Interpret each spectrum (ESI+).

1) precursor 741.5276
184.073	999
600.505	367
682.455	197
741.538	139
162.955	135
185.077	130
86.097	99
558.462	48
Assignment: Neutral losses: C3H9N to 682.455. Fragments with one fitting formula: 86.097 C5H12N+. No confident formula. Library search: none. Observed at 9.2 min. CE 25.

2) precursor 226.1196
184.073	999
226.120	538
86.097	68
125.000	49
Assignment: Neutral losses: C3H6 to 184.073. Fragments with one fitting formula: 86.097 C5H12N+. Tentative formulas, best first: C8H21NO4P+ (81% of fragment height). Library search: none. Observed at 9.4 min. CE 25.

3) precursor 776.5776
184.073	999	C5H15NO4P+
776.578	66	precursor
86.097	31
Assignment: Ion C42H83NO9P+, likely [M+H]+ of C42H82NO9P; structure open. Confidence 0.85. Observed at 9.3 min. CE 25.

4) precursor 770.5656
184.073	999	C5H15NO4P+
86.097	37
Assignment: Tentative composition C43H81NO8P+. Confidence 0.81. Observed at 9.4 min. CE 25.

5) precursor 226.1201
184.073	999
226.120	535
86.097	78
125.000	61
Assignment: Neutral losses: C3H6 to 184.073. Fragments with one fitting formula: 86.097 C5H12N+. Tentative formulas, best first: C8H21NO4P+ (85% of fragment height). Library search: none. Observed at 9.3 min. CE 25.

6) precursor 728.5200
146.981	999	C2H5NaO4P+
545.453	659	C33H62NaO4+
728.518	629	precursor
669.445	562
184.073	382
523.471	366
86.097	257	C5H12N+
Assignment: Ion C38H76NNaO8P+, likely [M+Na]+ of C38H76NO8P; structure open. Confidence 0.89. Observed at 9.3 min. CE 25.

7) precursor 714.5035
184.073	999	C5H15NO4P+
573.487	103	C37H65O4+
86.097	33
Assignment: Tentative composition C39H73NO8P+. Confidence 0.88. The spectrum may be mixed. Observed at 9.3 min. CE 25.

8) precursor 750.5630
184.073	999	C5H15NO4P+
750.563	63	precursor
86.097	33
Assignment: Composition C40H81NO9P+; not identified further. Confidence 1.00. Observed at 9.2 min. CE 25.

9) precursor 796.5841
184.073	999	C5H15NO4P+
796.586	48	precursor
86.097	45	C5H12N+
Assignment: Tentative composition C45H83NO8P+. Confidence 0.88. Observed at 9.4 min. CE 25.

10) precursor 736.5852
184.073	999	C5H15NO4P+
736.584	56	precursor
482.360	55	C24H53NO6P+
104.107	53	C5H14NO+
86.097	45	C5H12N+
Assignment: A weak lead: PC O-32:0;O, C40H82NO8P, [M+H]+. Confidence 0.82. Observed at 9.1 min. CE 25.

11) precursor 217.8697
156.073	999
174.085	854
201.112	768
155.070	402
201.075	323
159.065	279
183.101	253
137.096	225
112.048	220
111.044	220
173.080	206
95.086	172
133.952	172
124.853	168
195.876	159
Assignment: No confident formula. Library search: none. Observed at 9.2 min. CE 25.

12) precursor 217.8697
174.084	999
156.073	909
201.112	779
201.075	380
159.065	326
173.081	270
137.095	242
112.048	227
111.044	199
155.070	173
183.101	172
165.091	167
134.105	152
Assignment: No confident formula. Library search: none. Observed at 9.5 min. CE 25.

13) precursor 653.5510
653.548	999	precursor
367.320	270	C23H43O3+
95.086	250	C7H11+
81.070	223	C6H9+
91.055	160	C7H7+
109.101	140	C8H13+
93.070	127	C7H9+
119.086	126	C9H11+
83.086	117	C6H11+
97.101	115	C7H13+
105.070	106	C8H9+
131.085	97	C10H11+
79.055	96	C6H7+
133.101	94	C10H13+
85.102	88	C6H13+
121.101	81	C9H13+
117.070	77	C9H9+
123.117	73	C9H15+
Assignment: Tentative composition C43H73O4+. Confidence 0.88. Observed at 9.4 min. CE 25.

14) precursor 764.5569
184.073	999	C5H15NO4P+
764.556	42	precursor
86.097	35
Assignment: Ion C44H79NO7P+, likely [M+H]+ of C44H78NO7P; structure open. Confidence 0.89. Observed at 9.2 min. CE 25.

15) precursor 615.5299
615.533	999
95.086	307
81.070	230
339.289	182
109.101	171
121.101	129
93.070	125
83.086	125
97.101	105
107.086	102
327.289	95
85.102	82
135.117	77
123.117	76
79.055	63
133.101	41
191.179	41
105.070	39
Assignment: Fragments with one fitting formula: 135.117 C10H15+, 133.101 C10H13+, 123.117 C9H15+, 121.101 C9H13+, 109.101 C8H13+, 107.086 C8H11+, 105.070 C8H9+, 97.101 C7H13+, 95.086 C7H11+, 93.070 C7H9+, 85.102 C6H13+, 83.086 C6H11+, 81.070 C6H9+, 79.055 C6H7+. No confident formula. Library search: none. Observed at 9.4 min. CE 25.

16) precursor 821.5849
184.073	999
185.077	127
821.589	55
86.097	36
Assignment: Tentative composition C47H83NO8P+. Observed at 9.3 min. CE 25.

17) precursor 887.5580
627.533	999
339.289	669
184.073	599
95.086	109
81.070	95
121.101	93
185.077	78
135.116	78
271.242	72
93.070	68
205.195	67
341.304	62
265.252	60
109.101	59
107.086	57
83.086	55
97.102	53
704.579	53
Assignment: Fragments with one fitting formula: 135.116 C10H15+, 121.101 C9H13+, 109.101 C8H13+, 107.086 C8H11+, 97.102 C7H13+, 95.086 C7H11+, 93.070 C7H9+, 83.086 C6H11+, 81.070 C6H9+. No confident formula. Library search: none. Observed at 9.2 min. CE 25.

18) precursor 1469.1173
184.073	999	C5H15NO4P+
185.077	265
186.077	181
734.559	107
735.562	101
1469.112	74	precursor
733.556	59
736.564	59
86.097	37
Assignment: Tentative composition C80H160NO17P2+. Confidence 0.50. Observed at 9.4 min. CE 25.

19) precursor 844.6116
264.268	999	C18H34N+
844.612	274	precursor
520.508	194	C34H66NO2+
502.497	137	C34H64NO+
252.268	98	C17H34N+
282.279	98	C18H36NO+
504.513	77	C34H66NO+
184.073	55
490.497	38
Assignment: Likely the lipid Hex2Cer 34:1;O2 (C46H87NO13, [M+H-H2O]+). Confidence 0.77. Observed at 9.3 min. CE 25.

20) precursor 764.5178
184.073	999	C5H15NO4P+
623.502	66
86.097	34
Assignment: Tentative composition C43H75NO8P+. Confidence 0.84. The spectrum may be mixed. Observed at 9.3 min. CE 25.

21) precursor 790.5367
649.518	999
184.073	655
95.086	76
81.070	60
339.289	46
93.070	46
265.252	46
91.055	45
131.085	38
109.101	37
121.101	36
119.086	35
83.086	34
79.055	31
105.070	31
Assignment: Composition C45H77NO8P+; not identified further. Observed at 9.4 min. CE 25.

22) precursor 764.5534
184.073	999	C5H15NO4P+
623.502	50
764.563	44	precursor
86.097	35
Assignment: Ion C44H79NO7P+, likely [M+H]+ of C44H78NO7P; structure open. Class: Glycerophospholipids. Confidence 0.86. Observed at 9.3 min. CE 25.

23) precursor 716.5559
184.073	999	C5H15NO4P+
716.558	51	precursor
Assignment: Ion C40H79NO7P+, likely [M+H]+ of C40H78NO7P; structure open. A better scan would help confirm this. Confidence 0.88. Observed at 9.1 min. CE 25.

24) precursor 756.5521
184.073	999	C5H15NO4P+
756.553	41	precursor
86.097	36
Assignment: Ion C42H79NO8P+, likely [M+H]+ of C42H78NO8P; structure open. Confidence 0.93. Observed at 9.2 min. CE 25.

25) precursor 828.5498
645.484	999
769.476	469	C43H71NaO8P+ (C3H9N lost)
184.073	348
828.549	348	precursor
146.982	296	C2H5NaO4P+
86.097	190	C5H12N+
623.502	107
Assignment: A weak lead: PC 38:6, C46H80NO8P, [M+Na]+. Confidence 0.64. Observed at 9.2 min. CE 25.

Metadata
Organism or sample type: Homo sapiens
MS platform: ABI Sciex 6600 TripleTOF
Strain: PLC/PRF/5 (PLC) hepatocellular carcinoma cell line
Genotype: circLARP2 knockout
Material: Cultured cells
Sample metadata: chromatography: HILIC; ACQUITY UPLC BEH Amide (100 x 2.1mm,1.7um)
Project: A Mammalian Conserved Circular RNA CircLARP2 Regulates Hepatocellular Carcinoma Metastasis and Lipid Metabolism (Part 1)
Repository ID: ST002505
